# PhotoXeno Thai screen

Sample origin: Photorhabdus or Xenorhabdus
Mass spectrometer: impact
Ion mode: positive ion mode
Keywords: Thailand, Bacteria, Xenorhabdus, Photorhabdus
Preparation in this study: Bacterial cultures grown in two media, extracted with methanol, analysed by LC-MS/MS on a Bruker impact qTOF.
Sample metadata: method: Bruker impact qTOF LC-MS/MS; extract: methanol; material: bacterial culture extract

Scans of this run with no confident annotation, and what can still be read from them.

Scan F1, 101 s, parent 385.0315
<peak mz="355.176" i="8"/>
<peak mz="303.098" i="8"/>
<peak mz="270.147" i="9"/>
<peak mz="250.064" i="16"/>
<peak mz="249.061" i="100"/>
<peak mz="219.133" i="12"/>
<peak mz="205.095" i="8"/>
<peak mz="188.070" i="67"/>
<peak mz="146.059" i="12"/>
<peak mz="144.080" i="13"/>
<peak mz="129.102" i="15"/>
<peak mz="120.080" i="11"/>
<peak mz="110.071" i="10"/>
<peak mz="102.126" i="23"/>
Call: By mass alone: 102.126 C6H16N+. No confident formula. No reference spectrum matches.

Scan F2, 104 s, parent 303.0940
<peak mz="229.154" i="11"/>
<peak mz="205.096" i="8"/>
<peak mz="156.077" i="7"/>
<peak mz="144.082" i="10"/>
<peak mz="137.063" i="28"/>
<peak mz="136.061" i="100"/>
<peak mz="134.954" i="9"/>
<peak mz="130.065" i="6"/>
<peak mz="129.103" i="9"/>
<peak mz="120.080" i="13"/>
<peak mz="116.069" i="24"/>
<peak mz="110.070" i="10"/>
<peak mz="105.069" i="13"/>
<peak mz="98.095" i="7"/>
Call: By mass alone: 129.103 C6H13N2O+, 116.069 C5H10NO2+, 98.095 C6H12N+. No confident formula. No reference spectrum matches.

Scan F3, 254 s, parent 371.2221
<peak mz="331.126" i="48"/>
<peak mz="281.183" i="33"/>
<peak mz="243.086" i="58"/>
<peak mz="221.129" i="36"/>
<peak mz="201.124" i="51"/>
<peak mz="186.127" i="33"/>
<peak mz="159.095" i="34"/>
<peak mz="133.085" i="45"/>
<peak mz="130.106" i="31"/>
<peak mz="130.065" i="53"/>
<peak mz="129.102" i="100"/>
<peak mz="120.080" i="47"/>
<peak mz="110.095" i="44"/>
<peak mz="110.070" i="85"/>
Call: No confident formula. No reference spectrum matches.

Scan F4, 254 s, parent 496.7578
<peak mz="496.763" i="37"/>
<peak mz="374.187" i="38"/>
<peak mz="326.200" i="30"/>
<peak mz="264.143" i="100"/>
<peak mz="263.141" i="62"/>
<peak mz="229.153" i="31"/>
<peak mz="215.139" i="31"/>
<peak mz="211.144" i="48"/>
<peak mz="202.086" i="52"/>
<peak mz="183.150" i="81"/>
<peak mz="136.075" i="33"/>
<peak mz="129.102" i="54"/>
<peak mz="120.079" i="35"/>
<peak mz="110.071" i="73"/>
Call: No confident formula. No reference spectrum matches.

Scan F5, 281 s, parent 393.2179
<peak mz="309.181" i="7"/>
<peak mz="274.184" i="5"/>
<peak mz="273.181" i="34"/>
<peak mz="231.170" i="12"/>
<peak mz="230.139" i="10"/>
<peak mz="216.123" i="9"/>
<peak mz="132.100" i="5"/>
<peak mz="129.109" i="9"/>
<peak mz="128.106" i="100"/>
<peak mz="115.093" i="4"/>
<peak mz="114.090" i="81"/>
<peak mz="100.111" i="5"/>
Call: Best ion formula, uncertain: C17H33N2O8+. Estimated probability 0.69.
Assigned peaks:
  273.181 C13H25N2O4+
  231.170 C11H23N2O3+
  230.139 C11H20NO4+
  216.123 C10H18NO4+
  132.100 C6H14NO2+
  128.106 C7H14NO+
  114.090 C6H12NO+
  100.111 C6H14N+

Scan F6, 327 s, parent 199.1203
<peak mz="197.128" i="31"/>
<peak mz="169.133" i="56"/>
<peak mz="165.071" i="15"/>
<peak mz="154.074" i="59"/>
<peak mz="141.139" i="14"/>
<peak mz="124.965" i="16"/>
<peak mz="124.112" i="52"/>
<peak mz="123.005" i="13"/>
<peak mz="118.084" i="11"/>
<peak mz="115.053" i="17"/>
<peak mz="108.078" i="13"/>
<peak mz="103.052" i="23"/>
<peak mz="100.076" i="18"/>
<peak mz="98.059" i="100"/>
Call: No confident formula. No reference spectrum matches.

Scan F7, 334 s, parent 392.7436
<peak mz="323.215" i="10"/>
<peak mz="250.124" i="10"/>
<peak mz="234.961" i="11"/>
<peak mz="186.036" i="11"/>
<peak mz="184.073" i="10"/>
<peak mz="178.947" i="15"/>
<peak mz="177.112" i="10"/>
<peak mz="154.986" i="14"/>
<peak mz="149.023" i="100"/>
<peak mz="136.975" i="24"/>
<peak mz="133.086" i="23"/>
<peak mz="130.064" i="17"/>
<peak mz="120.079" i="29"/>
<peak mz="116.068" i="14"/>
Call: By mass alone: 116.068 C5H10NO2+. No confident formula. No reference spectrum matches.

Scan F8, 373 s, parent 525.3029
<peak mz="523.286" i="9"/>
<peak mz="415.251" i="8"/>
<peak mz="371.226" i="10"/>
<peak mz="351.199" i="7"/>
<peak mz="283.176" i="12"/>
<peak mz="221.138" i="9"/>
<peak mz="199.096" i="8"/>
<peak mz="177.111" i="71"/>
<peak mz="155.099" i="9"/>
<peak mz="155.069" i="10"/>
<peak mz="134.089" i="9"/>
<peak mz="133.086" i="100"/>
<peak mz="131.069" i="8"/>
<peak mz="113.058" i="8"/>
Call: No confident formula. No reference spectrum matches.

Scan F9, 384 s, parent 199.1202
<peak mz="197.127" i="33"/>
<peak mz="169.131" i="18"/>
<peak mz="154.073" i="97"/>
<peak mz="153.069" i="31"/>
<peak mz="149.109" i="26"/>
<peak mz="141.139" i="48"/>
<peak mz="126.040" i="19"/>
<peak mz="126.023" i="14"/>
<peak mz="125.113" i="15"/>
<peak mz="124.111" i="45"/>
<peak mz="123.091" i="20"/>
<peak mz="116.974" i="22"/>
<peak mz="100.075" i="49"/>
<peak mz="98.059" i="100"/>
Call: No confident formula. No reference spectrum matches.

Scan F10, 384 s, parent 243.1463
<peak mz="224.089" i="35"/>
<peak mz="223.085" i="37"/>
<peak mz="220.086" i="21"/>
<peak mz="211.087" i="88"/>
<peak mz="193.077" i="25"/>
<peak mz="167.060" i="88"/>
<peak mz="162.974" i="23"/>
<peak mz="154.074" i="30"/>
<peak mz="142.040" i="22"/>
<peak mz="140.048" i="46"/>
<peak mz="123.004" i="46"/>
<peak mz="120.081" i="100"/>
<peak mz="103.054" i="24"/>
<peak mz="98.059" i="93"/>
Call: Candidate ion formulas, none certain: C15H19N2O+ 0.19. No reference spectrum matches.

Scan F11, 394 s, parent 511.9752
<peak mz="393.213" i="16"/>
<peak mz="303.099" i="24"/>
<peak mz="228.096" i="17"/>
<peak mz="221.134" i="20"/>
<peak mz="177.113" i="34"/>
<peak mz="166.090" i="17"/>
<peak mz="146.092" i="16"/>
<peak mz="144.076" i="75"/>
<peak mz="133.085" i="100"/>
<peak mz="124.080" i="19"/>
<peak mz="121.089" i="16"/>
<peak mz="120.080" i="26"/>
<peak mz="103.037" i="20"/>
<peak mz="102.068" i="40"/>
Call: By mass alone: 103.037 C4H7O3+. No confident formula. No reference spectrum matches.

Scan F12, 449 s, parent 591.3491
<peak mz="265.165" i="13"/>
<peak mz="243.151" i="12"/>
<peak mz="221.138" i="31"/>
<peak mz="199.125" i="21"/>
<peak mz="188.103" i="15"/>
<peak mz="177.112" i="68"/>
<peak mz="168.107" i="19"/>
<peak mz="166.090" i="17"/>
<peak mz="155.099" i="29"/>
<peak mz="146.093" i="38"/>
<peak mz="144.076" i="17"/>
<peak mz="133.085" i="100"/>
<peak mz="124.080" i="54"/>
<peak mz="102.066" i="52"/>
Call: [M+H]+ of C26H54O14; best candidate, uncertain: HO-PEG13-OH, OCCOCCOCCOCCOCCOCCOCCOCCOCCOCCOCCOCCOCCO. Estimated probability 0.59.
Structure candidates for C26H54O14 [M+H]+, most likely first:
  HO-PEG13-OH, OCCOCCOCCOCCOCCOCCOCCOCCOCCOCCOCCOCCOCCO 0.59
  not listed 0.41
